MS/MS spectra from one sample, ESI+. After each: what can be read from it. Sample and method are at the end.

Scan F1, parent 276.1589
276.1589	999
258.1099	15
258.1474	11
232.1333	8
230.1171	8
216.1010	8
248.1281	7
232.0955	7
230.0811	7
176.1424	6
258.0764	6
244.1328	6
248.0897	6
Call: Ion formula C16H22NO3+; adduct and structure open. This scan alone may not settle the call. (p = 0.98). It comes off at 0.7 min.
Possible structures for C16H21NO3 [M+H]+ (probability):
Annotine, CC12CC34C5CCCN3CC=CC4(O)C1CC5OC2=O (11%)
O=C1CC2=C(CCCN3CCC4=CCC(O)CC423)CO1 (4%)
Annotinine, CC1CC23C4CCCN2CC2OC2C13C1CC4OC1=O (3%)
none of these (82%)
Annotated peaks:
276.1589: precursor
258.1474: C16H20NO2+ loss of H2O
248.1281: C14H18NO3+ loss of C2H4
244.1328: C15H18NO2+ loss of CH4O
232.0955: C13H14NO3+ loss of C3H8
230.1171: C14H16NO2+ loss of C2H6O
216.1010: C13H14NO2+ loss of C3H8O
176.1424: C12H18N+

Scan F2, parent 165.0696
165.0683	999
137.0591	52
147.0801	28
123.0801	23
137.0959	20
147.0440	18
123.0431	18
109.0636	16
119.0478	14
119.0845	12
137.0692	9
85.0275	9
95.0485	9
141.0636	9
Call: No annotation. It comes off at 0.8 min.

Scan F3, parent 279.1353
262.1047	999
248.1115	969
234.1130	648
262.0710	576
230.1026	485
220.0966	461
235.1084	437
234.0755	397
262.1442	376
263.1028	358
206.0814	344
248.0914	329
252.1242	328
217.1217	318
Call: Losses from the precursor: HCN to 252.1242, CH3NO to 234.1130. It comes off at 1.1 min.

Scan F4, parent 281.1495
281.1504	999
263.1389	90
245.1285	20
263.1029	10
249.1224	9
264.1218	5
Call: Losses from the precursor: H2O to 263.1389, 2 H2O to 245.1285. Tentative formulas, best first: C14H21N2O4+, score 0.89. The first would be C14H20N2O4 as [M+H]+. Assuming C14H21N2O4+: fragment formulas: 264.1218 C14H18NO4+, 263.1389 C14H19N2O3+, 249.1224 C13H17N2O3+. It comes off at 0.6 min.

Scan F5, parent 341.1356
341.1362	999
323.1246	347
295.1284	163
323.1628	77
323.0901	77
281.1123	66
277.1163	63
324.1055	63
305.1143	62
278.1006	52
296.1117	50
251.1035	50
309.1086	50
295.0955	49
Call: Losses from the precursor: H2O to 323.1246, CH4O to 309.1086, 2 H2O to 305.1143, CH2O2 to 295.1284. It comes off at 1.7 min.

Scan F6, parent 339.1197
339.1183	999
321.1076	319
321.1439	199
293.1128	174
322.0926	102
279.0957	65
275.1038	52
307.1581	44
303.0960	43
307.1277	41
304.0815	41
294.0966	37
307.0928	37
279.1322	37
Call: Best ion formula, uncertain: C15H19N2O7+. This scan alone may not settle the call. (p = 0.79). It comes off at 1.8 min.
Annotated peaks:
339.1183: precursor
321.1076: C15H17N2O6+ loss of H2O
304.0815: C15H14NO6+ loss of H2O + NH3
303.0960: C15H15N2O5+ loss of 2 H2O
294.0966: C14H16NO6+ loss of CH3NO
293.1128: C14H17N2O5+ loss of CH2O2
279.0957: C13H15N2O5+ loss of C2H4O2

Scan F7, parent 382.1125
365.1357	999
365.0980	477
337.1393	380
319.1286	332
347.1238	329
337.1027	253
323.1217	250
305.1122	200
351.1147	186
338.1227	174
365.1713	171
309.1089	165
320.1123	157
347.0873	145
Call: Losses from the precursor: CO2 to 338.1227. It comes off at 2.0 min.

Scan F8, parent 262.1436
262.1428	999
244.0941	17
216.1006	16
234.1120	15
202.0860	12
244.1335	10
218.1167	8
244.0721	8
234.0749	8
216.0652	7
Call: C15H20NO3+; most likely C15H19NO3 as [M+H]+. No structure assigned. This scan alone may not settle the call. (p = 0.74). It comes off at 1.7 min.
Possible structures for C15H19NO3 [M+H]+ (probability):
CCN(CC)c1ccc2c(C)c(CO)c(=O)oc2c1 (20%)
none of these (80%)
Annotated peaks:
262.1428: precursor
234.1120: C13H16NO3+ loss of C2H4
218.1167: C13H16NO2+ loss of C2H4O
216.1006: C13H14NO2+ loss of C2H6O
202.0860: C12H12NO2+ loss of C3H8O

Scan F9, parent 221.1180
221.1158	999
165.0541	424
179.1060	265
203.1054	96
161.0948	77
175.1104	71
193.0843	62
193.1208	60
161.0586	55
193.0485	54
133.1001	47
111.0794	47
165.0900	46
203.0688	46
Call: C13H17O3+; most likely C13H16O3 as [M+H]+. No structure assigned. (p = 0.76). It comes off at 0.3 min.
Annotated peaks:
221.1158: precursor
203.1054: C13H15O2+ loss of H2O
193.1208: C12H17O2+ loss of CO
193.0843: C11H13O3+ loss of C2H4
179.1060: C11H15O2+ loss of C2H2O
175.1104: C12H15O+ loss of CH2O2
165.0900: C10H13O2+ loss of C3H4O
165.0541: C9H9O3+ loss of C4H8
161.0948: C11H13O+ loss of C2H4O2
161.0586: C10H9O2+ loss of C3H8O
133.1001: C10H13+ loss of C3H4O3
111.0794: C7H11O+

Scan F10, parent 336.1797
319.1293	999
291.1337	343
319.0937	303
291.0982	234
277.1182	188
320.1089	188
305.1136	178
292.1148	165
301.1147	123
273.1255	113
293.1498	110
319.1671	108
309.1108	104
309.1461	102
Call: Best ion formula, uncertain: C18H26NO5+. This spectrum alone may not be enough to confirm it. Some main peaks are unassigned, so the spectrum may be mixed. It comes off at 2.0 min.

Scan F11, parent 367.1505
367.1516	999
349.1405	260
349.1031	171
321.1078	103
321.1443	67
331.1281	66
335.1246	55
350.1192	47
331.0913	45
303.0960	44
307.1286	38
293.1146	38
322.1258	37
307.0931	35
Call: Losses from the precursor: CH4O to 335.1246, 2 H2O to 331.1281, CH2O2 to 321.1443, C2H6O to 321.1078. It comes off at 2.0 min.

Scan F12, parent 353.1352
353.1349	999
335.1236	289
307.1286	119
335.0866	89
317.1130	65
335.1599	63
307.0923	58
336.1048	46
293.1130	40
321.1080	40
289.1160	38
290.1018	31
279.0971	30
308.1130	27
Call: Losses from the precursor: H2O to 335.1236, 2 H2O to 317.1130, CH2O2 to 307.1286, C2H6O to 307.0923. It comes off at 1.7 min.

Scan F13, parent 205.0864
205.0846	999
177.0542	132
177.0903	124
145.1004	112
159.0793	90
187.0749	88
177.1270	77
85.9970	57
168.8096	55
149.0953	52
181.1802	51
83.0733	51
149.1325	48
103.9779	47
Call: Best ion formula, uncertain: C12H13O3+. This scan alone may not settle the call. (p = 0.84). It comes off at 0.4 min.
Annotated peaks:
205.0846: precursor
187.0749: C12H11O2+ loss of H2O
177.0903: C11H13O2+ loss of CO
177.0542: C10H9O3+ loss of C2H4
159.0793: C11H11O+ loss of CH2O2
149.0953: C10H13O+ loss of C2O2

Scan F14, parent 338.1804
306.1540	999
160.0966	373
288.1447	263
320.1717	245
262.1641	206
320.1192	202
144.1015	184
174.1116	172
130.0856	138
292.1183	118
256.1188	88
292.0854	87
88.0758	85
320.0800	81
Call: C14H28NO8+; most likely C14H27NO8 as [M+H]+. No structure assigned. This scan alone may not settle the call. (p = 0.90). It comes off at 0.9 min.
Annotated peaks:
306.1540: C13H24NO7+ loss of CH4O
262.1641: C12H24NO5+ loss of C2H4O3
174.1116: C8H16NO3+
160.0966: C7H14NO3+
144.1015: C7H14NO2+
130.0856: C6H12NO2+
88.0758: C4H10NO+

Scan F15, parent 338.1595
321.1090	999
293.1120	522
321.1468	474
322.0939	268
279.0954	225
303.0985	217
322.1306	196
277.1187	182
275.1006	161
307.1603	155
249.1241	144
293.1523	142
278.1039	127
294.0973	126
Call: Reads as metal adduct ion. (p = 0.75). It comes off at 1.5 min.

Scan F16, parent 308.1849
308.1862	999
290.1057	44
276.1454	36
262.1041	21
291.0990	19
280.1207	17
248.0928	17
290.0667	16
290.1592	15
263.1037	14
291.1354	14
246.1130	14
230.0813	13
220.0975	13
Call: Probably not a sample metabolite as such: calcium adduct ion, CaC12H29N4ONa+. (p = 0.60). It comes off at 1.1 min.

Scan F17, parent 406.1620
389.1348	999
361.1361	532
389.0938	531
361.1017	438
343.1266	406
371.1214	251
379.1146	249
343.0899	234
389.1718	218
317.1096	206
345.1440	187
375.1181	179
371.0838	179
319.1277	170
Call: Losses from the precursor: NH3 to 389.1348, CH5N to 375.1181. It comes off at 1.4 min.

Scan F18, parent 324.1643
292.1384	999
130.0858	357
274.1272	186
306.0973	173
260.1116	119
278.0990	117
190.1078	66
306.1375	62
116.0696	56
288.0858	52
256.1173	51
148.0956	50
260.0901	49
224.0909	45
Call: C13H26NO8+; most likely C13H25NO8 as [M+H]+. No structure assigned. Likely class: Organooxygen compounds. This scan alone may not settle the call. (p = 0.89). It comes off at 1.1 min.
Annotated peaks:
292.1384: C12H22NO7+ loss of CH4O
274.1272: C12H20NO6+ loss of CH6O2
260.1116: C11H18NO6+ loss of C2H8O2
256.1173: C12H18NO5+ loss of CH8O3
224.0909: C11H14NO4+
148.0956: C6H14NO3+
130.0858: C6H12NO2+
116.0696: C5H10NO2+

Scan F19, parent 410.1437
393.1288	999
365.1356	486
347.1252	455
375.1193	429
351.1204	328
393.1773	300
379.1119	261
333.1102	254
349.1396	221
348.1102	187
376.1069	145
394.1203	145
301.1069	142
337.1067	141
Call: Unknown. It comes off at 1.9 min.

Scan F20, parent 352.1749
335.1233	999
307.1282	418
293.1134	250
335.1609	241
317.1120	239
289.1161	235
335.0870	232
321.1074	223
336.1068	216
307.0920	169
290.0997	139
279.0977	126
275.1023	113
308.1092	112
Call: Reads as metal adduct ion. (p = 0.83). It comes off at 2.0 min.

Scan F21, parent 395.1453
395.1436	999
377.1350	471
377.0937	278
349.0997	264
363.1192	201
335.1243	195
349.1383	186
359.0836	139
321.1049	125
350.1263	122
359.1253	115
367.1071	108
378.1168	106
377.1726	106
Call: Reads as metal adduct ion. (p = 0.67). It comes off at 0.7 min.

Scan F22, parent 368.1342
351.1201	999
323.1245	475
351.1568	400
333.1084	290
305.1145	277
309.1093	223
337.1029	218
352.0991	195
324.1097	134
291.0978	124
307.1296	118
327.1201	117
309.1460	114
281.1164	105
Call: Reads as metal adduct ion. (p = 0.70). It comes off at 1.9 min.

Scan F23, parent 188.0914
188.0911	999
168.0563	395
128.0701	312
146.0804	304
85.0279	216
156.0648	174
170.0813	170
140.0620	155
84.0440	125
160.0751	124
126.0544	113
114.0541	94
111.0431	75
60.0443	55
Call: Ion formula C8H14NO4+; adduct and structure open. (p = 1.00). It comes off at 1.0 min.
Annotated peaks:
188.0911: precursor
170.0813: C8H12NO3+ loss of H2O
156.0648: C7H10NO3+ loss of CH4O
146.0804: C6H12NO3+ loss of C2H2O
128.0701: C6H10NO2+ loss of C2H4O2
126.0544: C6H8NO2+ loss of C2H6O2
114.0541: C5H8NO2+ loss of C3H6O2
111.0431: C6H7O2+ loss of C2H7NO2
85.0279: C4H5O2+
84.0440: C4H6NO+
60.0443: C2H6NO+

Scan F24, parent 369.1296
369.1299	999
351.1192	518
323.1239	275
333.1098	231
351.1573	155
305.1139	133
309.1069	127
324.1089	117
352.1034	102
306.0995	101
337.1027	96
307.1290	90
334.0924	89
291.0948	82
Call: Best ion formula, uncertain: C16H21N2O8+. This scan alone may not settle the call. It comes off at 1.5 min.

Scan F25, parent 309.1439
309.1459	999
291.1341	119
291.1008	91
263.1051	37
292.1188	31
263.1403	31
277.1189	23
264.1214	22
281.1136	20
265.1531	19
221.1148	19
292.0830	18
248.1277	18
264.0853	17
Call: Losses from the precursor: CO2 to 265.1531, CH3NO to 264.1214, C2H7N to 264.0853. It comes off at 2.0 min.

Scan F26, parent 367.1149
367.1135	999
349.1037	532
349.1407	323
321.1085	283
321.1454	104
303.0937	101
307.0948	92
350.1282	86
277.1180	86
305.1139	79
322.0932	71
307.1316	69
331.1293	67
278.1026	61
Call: Losses from the precursor: H2O to 349.1037, CH3NO to 322.0932, CH2O2 to 321.1085. It comes off at 1.0 min.

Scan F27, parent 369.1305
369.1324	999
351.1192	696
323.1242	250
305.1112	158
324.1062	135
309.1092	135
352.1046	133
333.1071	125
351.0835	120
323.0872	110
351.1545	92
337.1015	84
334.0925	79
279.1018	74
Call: Losses from the precursor: H2O to 351.1192, CH2O2 to 323.1242, C2H6O to 323.0872, C2H4O2 to 309.1092. Tentative formulas, best first: C20H18N4NaO2+, score 0.10. It comes off at 1.2 min.

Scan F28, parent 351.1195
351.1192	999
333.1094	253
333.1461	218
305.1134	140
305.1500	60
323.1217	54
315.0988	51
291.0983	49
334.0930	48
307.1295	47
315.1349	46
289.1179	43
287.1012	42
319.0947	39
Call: Losses from the precursor: H2O to 333.1094, 2 H2O to 315.0988, CH2O2 to 305.1134, C2H4O2 to 291.0983. It comes off at 1.9 min.

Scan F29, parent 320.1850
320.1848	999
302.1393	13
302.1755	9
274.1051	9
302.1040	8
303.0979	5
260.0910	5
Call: Best ion formula, uncertain: C18H26NO4+. This scan alone may not settle the call. It comes off at 0.7 min.

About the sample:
Source given for the study: environmental samples
Instrument: Q Exactive
Sample metadata: setting: Eastern Tropical North Pacific, deep water (>500 m); material: deep seawater dissolved organic matter
Title: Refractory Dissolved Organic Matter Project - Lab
